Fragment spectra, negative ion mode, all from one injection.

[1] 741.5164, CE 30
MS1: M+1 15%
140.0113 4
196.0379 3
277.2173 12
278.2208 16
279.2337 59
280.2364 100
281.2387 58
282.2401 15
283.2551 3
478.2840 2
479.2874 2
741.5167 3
Ion formula C38H75N2NaO8P-; adduct and structure open. Another ion of the same compound would help confirm this. (p = 0.97). tR 10.5 min.
Peak formulas, by exact mass: 741.5167: C38H75N2NaO8P- precursor; 279.2337: C18H31O2-; 277.2173: C18H29O2-

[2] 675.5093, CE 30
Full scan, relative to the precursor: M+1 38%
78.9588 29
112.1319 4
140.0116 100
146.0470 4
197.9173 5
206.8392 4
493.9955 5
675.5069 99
Likely formula C36H73N2O7P ([M-H]-, ion C36H72N2O7P-). (p = 0.81). tR 10.5 min.
Peak formulas, by exact mass: 675.5069: C36H72N2O7P- precursor; 140.0116: C2H7NO4P-; 78.9588: O3P-

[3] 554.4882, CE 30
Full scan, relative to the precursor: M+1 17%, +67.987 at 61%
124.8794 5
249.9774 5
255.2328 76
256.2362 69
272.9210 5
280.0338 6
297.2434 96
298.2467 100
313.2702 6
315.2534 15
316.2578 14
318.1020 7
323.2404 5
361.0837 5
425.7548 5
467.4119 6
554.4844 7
Ion formula C34H65O5-; adduct and structure open. The selected precursor is its M+1 isotope peak. (p = 0.96). tR 10.6 min.

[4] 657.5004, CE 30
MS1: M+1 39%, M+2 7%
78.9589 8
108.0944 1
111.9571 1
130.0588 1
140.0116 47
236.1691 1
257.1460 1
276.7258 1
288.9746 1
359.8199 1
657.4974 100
Probably PE-Cer 34:2;O2, C36H71N2O6P, as [M-H]-. This scan alone may not settle the call. (p = 0.71). tR 10.6 min.
Peak formulas, by exact mass: 657.4974: C36H70N2O6P- precursor; 140.0116: C2H7NO4P-; 78.9589: O3P-

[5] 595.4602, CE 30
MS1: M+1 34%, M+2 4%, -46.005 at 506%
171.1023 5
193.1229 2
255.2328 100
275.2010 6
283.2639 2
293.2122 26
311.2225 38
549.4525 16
Best ion formula, uncertain: C35H63O7-. (p = 0.84). tR 10.6 min.
Peak formulas, by exact mass: 549.4525: C34H61O5- (loss of CH2O2); 311.2225: C18H31O4-; 293.2122: C18H29O3-; 275.2010: C18H27O2-; 255.2328: C16H31O2-; 171.1023: C9H15O3-

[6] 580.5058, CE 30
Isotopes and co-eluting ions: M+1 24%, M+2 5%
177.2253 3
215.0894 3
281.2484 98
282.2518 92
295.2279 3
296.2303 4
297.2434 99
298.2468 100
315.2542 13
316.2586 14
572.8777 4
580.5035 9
Best ion formula, uncertain: C36H67O5-. The selected precursor is its M+1 isotope peak. (p = 0.83). tR 10.6 min.

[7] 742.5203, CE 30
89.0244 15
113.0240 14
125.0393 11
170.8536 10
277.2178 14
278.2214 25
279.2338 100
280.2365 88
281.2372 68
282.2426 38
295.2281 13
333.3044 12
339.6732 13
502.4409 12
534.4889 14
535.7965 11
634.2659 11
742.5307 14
Not annotated. tR 10.6 min.

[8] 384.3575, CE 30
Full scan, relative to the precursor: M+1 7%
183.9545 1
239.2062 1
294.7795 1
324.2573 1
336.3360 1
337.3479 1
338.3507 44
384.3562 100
Ion formula C24H47O3-; adduct and structure open. The selected precursor is its M+1 isotope peak. tR 10.6 min.

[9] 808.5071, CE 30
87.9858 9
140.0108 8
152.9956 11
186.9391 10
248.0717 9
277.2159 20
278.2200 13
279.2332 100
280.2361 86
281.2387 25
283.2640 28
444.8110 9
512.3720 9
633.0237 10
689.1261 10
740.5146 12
Best ion formula, uncertain: C42H76NNaO10P-. Another ion of the same compound would help confirm this. tR 10.6 min.

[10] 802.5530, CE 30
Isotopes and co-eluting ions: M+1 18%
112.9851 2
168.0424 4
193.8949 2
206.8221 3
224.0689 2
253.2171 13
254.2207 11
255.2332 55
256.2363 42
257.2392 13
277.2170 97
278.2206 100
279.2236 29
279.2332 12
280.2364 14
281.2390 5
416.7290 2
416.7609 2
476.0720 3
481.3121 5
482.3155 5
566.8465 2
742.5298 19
Best ion formula, uncertain: C43H79NO10P-. The selected precursor is its M+2 isotope peak. tR 10.6 min.

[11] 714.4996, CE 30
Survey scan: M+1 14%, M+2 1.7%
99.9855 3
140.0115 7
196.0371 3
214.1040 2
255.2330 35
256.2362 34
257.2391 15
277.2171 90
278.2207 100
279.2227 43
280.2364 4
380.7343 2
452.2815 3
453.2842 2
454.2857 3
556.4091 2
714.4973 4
Best ion formula, uncertain: C39H71NO8P-. The selected precursor is its M+2 isotope peak. tR 10.6 min.

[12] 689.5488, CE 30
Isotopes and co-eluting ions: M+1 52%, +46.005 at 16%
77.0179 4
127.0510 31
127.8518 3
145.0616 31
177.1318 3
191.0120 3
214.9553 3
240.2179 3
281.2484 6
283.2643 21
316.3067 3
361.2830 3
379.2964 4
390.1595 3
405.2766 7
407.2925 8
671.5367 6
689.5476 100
Best ion formula, uncertain: C41H73N2O6-. (p = 0.58). tR 10.6 min.
Peak formulas, by exact mass: 689.5476: C41H73N2O6- precursor; 671.5367: C41H71N2O5- (loss of H2O); 407.2925: C23H39N2O4-; 405.2766: C23H37N2O4-; 379.2964: C22H39N2O3-; 283.2643: C18H35O2-; 281.2484: C18H33O2-; 145.0616: C5H9N2O3-; 127.0510: C5H7N2O2-

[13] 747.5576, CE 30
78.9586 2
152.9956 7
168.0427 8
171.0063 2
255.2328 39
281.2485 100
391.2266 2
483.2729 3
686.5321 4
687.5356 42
Probably SM 34:2;O2, C39H77N2O6P, as [M+HCOO]-. The selected precursor is its M+2 isotope peak. (p = 0.77) The spectrum may be mixed. tR 10.7 min.

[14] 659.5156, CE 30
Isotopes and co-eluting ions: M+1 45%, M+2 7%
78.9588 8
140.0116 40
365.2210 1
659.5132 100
Probably PE-Cer 34:1;O2, C36H73N2O6P, as [M-H]-. (p = 0.84). tR 10.7 min.
Peak formulas, by exact mass: 659.5132: C36H72N2O6P- precursor; 140.0116: C2H7NO4P-; 78.9588: O3P-

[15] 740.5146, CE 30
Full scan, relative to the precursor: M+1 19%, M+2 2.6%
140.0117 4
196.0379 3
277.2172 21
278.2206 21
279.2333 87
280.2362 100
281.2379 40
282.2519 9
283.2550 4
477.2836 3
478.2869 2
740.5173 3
Ion formula C41H73NO8P-; adduct and structure open. The selected precursor is its M+2 isotope peak. tR 10.7 min.

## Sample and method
Species: Helicoverpa armigera
Mass spectrometer: Thermo Fusion Tribrid Orbitrap
Preparation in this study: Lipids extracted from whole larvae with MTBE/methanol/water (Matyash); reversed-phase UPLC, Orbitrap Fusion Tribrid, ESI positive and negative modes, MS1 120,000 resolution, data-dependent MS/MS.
Run details: treatment: artificial diet (control); time: early response (0.5-6 h); method: negative mode; material: whole larvae; medium: artificial diet
Title: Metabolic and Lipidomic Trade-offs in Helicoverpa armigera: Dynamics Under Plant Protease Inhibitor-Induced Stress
